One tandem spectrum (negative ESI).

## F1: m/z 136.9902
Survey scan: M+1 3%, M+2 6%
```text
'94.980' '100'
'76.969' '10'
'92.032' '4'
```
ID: Likely inorganic or metal-containing ion. This scan alone may not settle the call. Estimated probability 0.71. RT 879 s. Energy setting: 30.

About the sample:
Organism: Mus musculus
Mass spectrometer: Thermo Q Exactive HF-X Orbitrap
Preparation in this study: Liver cryo-homogenized, 30 mg extracted with acetonitrile/methanol/water (4/4/2), dried; HILIC (ZIC-HILIC) LC-MS on Q Exactive HF-X, positive and negative modes.
Material: Liver
Treatment: fed (control)
Extract: acetonitrile/methanol/water 4/4/2
Genotype: wild type
Method: HILIC negative mode
Dataset: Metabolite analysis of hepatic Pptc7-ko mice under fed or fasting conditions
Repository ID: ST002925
